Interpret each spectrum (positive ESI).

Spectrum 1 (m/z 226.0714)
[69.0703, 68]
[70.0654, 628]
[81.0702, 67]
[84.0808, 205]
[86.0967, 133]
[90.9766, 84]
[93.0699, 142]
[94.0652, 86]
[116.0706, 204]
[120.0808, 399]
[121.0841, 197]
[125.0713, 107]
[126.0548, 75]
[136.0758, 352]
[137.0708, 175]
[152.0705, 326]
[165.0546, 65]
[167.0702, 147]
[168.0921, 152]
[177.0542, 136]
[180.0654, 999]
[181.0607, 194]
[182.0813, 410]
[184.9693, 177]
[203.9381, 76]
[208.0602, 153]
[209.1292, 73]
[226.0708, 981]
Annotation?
Likely formula C10H11NO5 ([M+H]+, ion C10H12NO5+). This scan alone may not settle the call. Elutes at 53 s.
Peak assignments: 69.0703 = C5H9+; 70.0654 = C4H8N+; 81.0702 = C6H9+; 93.0699 = C7H9+; 94.0652 = C6H8N+; 120.0808 = C8H10N+; 126.0548 = C6H8NO2+; 136.0758 = C8H10NO+; 152.0705 = C8H10NO2+; 165.0546 = C9H9O3+; 167.0702 = C9H11O3+; 180.0654 = C9H10NO3+; 182.0813 = C9H12NO3+; 208.0602 = C10H10NO4+; 226.0708 = C10H12NO5+ precursor

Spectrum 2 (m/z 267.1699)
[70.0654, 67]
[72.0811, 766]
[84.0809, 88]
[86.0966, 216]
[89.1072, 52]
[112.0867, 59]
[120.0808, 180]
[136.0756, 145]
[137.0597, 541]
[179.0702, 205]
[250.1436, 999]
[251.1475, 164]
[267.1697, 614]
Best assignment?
Likely COc1cc(CCC(=O)NCCCCN)ccc1O (C14H22N2O3, [M+H]+). Class: Phenols. Elutes at 55 s.
Peak assignments: 70.0654 = C4H8N+; 72.0811 = C4H10N+; 84.0809 = C5H10N+; 86.0966 = C5H12N+; 89.1072 = C4H13N2+; 120.0808 = C8H10N+; 136.0756 = C8H10NO+; 137.0597 = C8H9O2+; 179.0702 = C10H11O3+; 250.1436 = C14H20NO3+; 267.1697 = C14H23N2O3+ precursor
Candidates for C14H22N2O3 [M+H]+, with the chance of each: COc1cc(CCC(=O)NCCCCN)ccc1O, p=0.74; none of these, p=0.26

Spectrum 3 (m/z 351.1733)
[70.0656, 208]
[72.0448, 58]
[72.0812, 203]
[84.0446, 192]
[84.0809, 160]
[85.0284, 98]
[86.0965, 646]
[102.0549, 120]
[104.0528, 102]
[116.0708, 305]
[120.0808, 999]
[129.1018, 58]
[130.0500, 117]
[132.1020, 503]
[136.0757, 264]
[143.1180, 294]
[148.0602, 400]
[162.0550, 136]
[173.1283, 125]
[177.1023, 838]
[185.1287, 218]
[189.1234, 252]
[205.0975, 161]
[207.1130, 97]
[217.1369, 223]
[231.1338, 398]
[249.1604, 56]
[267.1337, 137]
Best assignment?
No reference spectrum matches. Tentative formulas, best first: C18H27N2O3S+ (85% of fragment height). Low-mass fragments fit 143.1180 C7H15N2O+, 136.0757 C8H10NO+, 132.1020 C6H14NO2+, 130.0500 C5H8NO3+, 120.0808 C8H10N+, 116.0708 C5H10NO2+, 102.0549 C4H8NO2+, 86.0965 C5H12N+, 85.0284 C4H5O2+, 84.0809 C5H10N+, 84.0446 C4H6NO+, 72.0812 C4H10N+, 72.0448 C3H6NO+, 70.0656 C4H8N+. Commonly read as 136.0757 (tyrosine immonium), 120.0808 (phenylalanine immonium), 86.0965 (leucine or isoleucine immonium), though other structures fit. Elutes at 55 s.

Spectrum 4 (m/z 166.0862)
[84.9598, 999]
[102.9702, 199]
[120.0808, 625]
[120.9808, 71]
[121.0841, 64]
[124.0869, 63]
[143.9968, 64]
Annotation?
Ion formula C9H12NO2+; adduct and structure open. Possibly formed in the source. Some main peaks are unassigned, so the spectrum may be mixed. Elutes at 56 s.

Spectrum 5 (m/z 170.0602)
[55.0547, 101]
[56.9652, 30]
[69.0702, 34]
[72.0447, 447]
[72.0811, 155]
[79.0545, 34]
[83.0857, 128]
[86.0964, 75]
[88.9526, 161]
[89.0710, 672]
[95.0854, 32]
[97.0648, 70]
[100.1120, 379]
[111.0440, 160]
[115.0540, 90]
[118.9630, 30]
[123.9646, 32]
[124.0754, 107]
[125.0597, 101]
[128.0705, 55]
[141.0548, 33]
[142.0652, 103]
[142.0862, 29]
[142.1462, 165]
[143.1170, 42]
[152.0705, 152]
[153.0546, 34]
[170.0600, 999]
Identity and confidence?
Best ion formula, uncertain: C11H8NO+. Possibly formed in the source. Some main peaks are unassigned, so the spectrum may be mixed. Elutes at 56 s.

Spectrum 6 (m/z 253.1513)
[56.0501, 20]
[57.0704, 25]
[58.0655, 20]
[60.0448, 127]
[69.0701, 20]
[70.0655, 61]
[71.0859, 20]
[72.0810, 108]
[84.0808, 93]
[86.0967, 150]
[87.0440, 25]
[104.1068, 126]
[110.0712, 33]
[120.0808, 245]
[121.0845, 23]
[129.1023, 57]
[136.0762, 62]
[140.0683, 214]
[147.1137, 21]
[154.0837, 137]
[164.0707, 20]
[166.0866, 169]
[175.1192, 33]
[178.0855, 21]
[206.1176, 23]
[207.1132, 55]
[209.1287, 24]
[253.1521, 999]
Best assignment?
Best ion formula, uncertain: C11H22N2NaO3+. Class: Carboxylic acids and derivatives. Elutes at 57 s.
Peak assignments: 56.0501 = C3H6N+; 57.0704 = C4H9+; 58.0655 = C3H8N+; 60.0448 = C2H6NO+; 69.0701 = C5H9+; 70.0655 = C4H8N+; 71.0859 = C5H11+; 72.0810 = C4H10N+; 84.0808 = C5H10N+; 86.0967 = C5H12N+; 87.0440 = C4H7O2+; 104.1068 = C5H14NO+; 120.0808 = C8H10N+; 129.1023 = C6H13N2O+; 136.0762 = C8H10NO+; 140.0683 = C5H11NNaO2+; 154.0837 = C6H13NNaO2+; 166.0866 = C9H12NO2+; 253.1521 = C11H22N2NaO3+ precursor

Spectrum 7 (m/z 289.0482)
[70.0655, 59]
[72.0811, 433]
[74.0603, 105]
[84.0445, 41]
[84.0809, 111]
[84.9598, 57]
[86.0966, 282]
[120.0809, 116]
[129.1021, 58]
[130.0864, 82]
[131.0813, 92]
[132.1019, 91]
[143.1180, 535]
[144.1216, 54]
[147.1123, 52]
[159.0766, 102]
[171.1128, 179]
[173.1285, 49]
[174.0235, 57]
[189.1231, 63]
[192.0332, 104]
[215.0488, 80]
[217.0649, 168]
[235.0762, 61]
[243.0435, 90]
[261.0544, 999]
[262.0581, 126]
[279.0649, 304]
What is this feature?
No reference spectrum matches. No formula scored well. Neutral losses: CO to 261.0544. Low-mass fragments fit 159.0766 C6H11N2O3+, 131.0813 C5H11N2O2+, 130.0864 C6H12NO2+, 120.0809 C8H10N+, 86.0966 C5H12N+, 84.0809 C5H10N+, 74.0603 C3H8NO+, 72.0811 C4H10N+, 70.0655 C4H8N+. Commonly read as 86.0966 (leucine or isoleucine immonium), though other structures fit. Elutes at 57 s.

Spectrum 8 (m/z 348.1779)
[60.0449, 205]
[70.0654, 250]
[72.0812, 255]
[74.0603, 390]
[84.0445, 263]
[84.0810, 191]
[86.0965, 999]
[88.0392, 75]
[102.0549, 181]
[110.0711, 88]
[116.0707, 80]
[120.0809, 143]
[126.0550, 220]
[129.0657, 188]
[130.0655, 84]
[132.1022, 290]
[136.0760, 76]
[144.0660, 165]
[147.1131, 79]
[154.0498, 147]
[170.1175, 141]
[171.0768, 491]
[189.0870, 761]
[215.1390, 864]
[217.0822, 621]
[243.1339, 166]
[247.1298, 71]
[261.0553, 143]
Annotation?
Likely formula C14H25N3O7 ([M+H]+, ion C14H26N3O7+). This scan alone may not settle the call. Elutes at 59 s.
Peak assignments: 60.0449 = C2H6NO+; 70.0654 = C4H8N+; 72.0812 = C4H10N+; 74.0603 = C3H8NO+; 84.0445 = C4H6NO+; 84.0810 = C5H10N+; 86.0965 = C5H12N+; 88.0392 = C3H6NO2+; 102.0549 = C4H8NO2+; 110.0711 = C5H8N3+; 116.0707 = C5H10NO2+; 120.0809 = C8H10N+; 126.0550 = C6H8NO2+; 129.0657 = C5H9N2O2+; 130.0655 = C9H8N+; 132.1022 = C6H14NO2+; 136.0760 = C8H10NO+; 144.0660 = C6H10NO3+; 147.1131 = C6H15N2O2+; 154.0498 = C7H8NO3+; 170.1175 = C9H16NO2+; 171.0768 = C7H11N2O3+; 189.0870 = C7H13N2O4+; 215.1390 = C10H19N2O3+; 217.0822 = C8H13N2O5+; 243.1339 = C11H19N2O4+; 247.1298 = C10H19N2O5+

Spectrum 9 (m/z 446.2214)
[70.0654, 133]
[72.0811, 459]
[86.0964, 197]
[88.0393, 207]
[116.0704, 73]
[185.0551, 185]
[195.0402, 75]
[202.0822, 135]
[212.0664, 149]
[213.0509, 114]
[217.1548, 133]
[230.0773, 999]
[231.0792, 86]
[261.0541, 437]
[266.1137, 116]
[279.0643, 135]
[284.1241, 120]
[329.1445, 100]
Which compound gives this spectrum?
Likely formula C18H31N5O8 ([M+H]+, ion C18H32N5O8+). This scan alone may not settle the call. Elutes at 60 s.
Peak assignments: 70.0654 = C4H8N+; 72.0811 = C4H10N+; 86.0964 = C5H12N+; 88.0393 = C3H6NO2+; 116.0704 = C5H10NO2+; 185.0551 = C7H9N2O4+; 195.0402 = C8H7N2O4+; 202.0822 = C7H12N3O4+; 212.0664 = C8H10N3O4+; 213.0509 = C8H9N2O5+; 217.1548 = C10H21N2O3+; 230.0773 = C8H12N3O5+; 266.1137 = C12H16N3O4+; 284.1241 = C12H18N3O5+; 329.1445 = C13H21N4O6+

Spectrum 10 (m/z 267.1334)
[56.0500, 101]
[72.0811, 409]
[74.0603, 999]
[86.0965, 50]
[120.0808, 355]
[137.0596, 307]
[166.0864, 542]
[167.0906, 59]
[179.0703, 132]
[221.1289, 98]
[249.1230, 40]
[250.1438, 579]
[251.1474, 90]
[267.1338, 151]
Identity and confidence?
[M+H]+ of C13H18N2O4; probably H-Thr-Phe-OH, CC(O)C(N)C(=O)NC(Cc1ccccc1)C(=O)O or a near isomer. Class: Carboxylic acids and derivatives. Elutes at 61 s.
Peak assignments: 56.0500 = C3H6N+; 72.0811 = C4H10N+; 74.0603 = C3H8NO+; 86.0965 = C5H12N+; 120.0808 = C8H10N+; 137.0596 = C8H9O2+; 166.0864 = C9H12NO2+; 179.0703 = C10H11O3+; 221.1289 = C12H17N2O2+; 249.1230 = C13H17N2O3+; 267.1338 = C13H19N2O4+ precursor
Candidates for C13H18N2O4 [M+H]+, with the chance of each: H-Thr-Phe-OH, CC(O)C(N)C(=O)NC(Cc1ccccc1)C(=O)O, p=0.82; none of these, p=0.18

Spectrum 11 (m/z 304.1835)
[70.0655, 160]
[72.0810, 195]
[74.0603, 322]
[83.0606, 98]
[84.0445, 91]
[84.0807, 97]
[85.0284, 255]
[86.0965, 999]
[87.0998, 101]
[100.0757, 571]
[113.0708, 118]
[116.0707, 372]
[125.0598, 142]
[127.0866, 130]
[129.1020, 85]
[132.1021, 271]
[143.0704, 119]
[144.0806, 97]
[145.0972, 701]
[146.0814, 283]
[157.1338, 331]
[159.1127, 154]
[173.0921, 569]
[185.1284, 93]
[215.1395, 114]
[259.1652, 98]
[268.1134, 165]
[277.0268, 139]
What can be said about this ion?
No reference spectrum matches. No formula scored well. Low-mass fragments fit 144.0806 C10H10N+, 132.1021 C6H14NO2+, 100.0757 C5H10NO+, 86.0965 C5H12N+, 85.0284 C4H5O2+, 84.0807 C5H10N+, 84.0445 C4H6NO+, 83.0606 C4H7N2+, 74.0603 C3H8NO+, 72.0810 C4H10N+, 70.0655 C4H8N+. Commonly read as 86.0965 (leucine or isoleucine immonium), 70.0655 (proline immonium), though other structures fit. Elutes at 62 s.

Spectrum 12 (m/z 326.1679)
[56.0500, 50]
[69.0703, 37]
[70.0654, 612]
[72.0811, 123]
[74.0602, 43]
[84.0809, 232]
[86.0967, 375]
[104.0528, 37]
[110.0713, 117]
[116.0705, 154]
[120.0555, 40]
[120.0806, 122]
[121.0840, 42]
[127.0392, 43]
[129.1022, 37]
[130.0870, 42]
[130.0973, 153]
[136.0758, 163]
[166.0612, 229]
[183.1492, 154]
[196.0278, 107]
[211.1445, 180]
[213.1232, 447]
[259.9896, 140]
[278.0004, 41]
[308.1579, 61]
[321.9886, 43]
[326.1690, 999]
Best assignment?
Best ion formula, uncertain: C13H25N3NaO5+. Elutes at 62 s.
Peak assignments: 56.0500 = C3H6N+; 69.0703 = C5H9+; 70.0654 = C4H8N+; 72.0811 = C4H10N+; 74.0602 = C3H8NO+; 84.0809 = C5H10N+; 86.0967 = C5H12N+; 110.0713 = C5H8N3+; 116.0705 = C5H10NO2+; 120.0555 = C6H6N3+; 120.0806 = C8H10N+; 127.0392 = C6H7O3+; 129.1022 = C6H13N2O+; 130.0870 = C6H12NO2+; 130.0973 = C5H12N3O+; 136.0758 = C8H10NO+; 166.0612 = C7H8N3O2+; 183.1492 = C10H19N2O+; 211.1445 = C11H19N2O2+; 213.1232 = C10H17N2O3+; 308.1579 = C13H23N3NaO4+; 326.1690 = C13H25N3NaO5+ precursor

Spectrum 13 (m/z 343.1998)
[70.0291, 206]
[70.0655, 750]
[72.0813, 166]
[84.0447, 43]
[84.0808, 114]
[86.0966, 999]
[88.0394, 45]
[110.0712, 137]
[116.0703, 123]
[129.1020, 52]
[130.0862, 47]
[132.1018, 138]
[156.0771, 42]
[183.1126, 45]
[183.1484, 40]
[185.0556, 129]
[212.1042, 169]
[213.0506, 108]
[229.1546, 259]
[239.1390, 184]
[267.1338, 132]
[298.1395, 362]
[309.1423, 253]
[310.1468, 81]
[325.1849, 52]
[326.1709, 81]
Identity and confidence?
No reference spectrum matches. No formula scored well. Low-mass fragments fit 116.0703 C5H10NO2+, 110.0712 C5H8N3+, 86.0966 C5H12N+, 84.0808 C5H10N+, 72.0813 C4H10N+, 70.0655 C4H8N+, 70.0291 C3H4NO+. Commonly read as 86.0966 (leucine or isoleucine immonium), 70.0655 (proline immonium), though other structures fit. Elutes at 64 s.

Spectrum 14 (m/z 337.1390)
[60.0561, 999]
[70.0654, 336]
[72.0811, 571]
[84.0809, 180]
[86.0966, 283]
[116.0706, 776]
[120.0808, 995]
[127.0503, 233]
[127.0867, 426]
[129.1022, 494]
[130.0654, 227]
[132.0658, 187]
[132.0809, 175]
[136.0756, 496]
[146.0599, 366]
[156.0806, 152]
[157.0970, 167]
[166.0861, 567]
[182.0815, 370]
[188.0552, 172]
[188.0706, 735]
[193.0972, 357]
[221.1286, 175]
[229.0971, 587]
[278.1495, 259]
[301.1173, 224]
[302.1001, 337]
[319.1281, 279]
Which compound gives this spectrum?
Likely formula C16H20N2O6 ([M+H]+, ion C16H21N2O6+). Class: Carboxylic acids and derivatives. This scan alone may not settle the call. Elutes at 65 s.
Peak assignments: 70.0654 = C4H8N+; 72.0811 = C4H10N+; 84.0809 = C5H10N+; 86.0966 = C5H12N+; 116.0706 = C5H10NO2+; 120.0808 = C8H10N+; 127.0503 = C5H7N2O2+; 127.0867 = C6H11N2O+; 129.1022 = C6H13N2O+; 130.0654 = C9H8N+; 132.0658 = C5H10NO3+; 132.0809 = C9H10N+; 136.0756 = C8H10NO+; 146.0599 = C9H8NO+; 156.0806 = C11H10N+; 157.0970 = C7H13N2O2+; 166.0861 = C9H12NO2+; 182.0815 = C9H12NO3+; 188.0552 = C7H10NO5+; 188.0706 = C11H10NO2+; 193.0972 = C10H13N2O2+; 221.1286 = C12H17N2O2+; 229.0971 = C13H13N2O2+; 301.1173 = C16H17N2O4+; 319.1281 = C16H19N2O5+

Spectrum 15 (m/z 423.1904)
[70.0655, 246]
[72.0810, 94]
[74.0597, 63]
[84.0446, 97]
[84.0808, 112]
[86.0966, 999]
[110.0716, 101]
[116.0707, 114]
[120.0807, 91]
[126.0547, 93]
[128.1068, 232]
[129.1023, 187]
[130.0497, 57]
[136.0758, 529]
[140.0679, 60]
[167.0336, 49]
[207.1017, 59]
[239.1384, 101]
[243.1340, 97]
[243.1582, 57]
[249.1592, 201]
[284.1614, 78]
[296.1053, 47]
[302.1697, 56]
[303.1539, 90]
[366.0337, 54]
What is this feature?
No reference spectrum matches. Tentative formulas, best first: C24H27N2O5+ (89% of fragment height). Top candidate: [M+H]+ of C24H26N2O5. If C24H27N2O5+: fragment formulas: 296.1053 C21H14NO+, 249.1592 C14H21N2O2+, 243.1340 C11H19N2O4+, 239.1384 C12H19N2O3+, 207.1017 C12H15O3+, 167.0336 C8H7O4+, 136.0758 C8H10NO+, 130.0497 C5H8NO3+, 129.1023 C6H13N2O+, 128.1068 C7H14NO+, 126.0547 C6H8NO2+, 120.0807 C8H10N+, 116.0707 C5H10NO2+, 86.0966 C5H12N+, 84.0808 C5H10N+, 84.0446 C4H6NO+, 74.0597 C3H8NO+, 72.0810 C4H10N+, 70.0655 C4H8N+. Elutes at 65 s.

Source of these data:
Organism: Mus musculus
Mass spectrometer: Q Exactive
Preparation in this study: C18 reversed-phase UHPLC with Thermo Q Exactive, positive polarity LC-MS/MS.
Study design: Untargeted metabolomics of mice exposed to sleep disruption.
Run details: strain: C57BL/6N; method: C18 reversed-phase UHPLC, positive mode, Q Exactive; treatment: sleep disruption (group not specified)
Study: ONR MouseStudy
MassIVE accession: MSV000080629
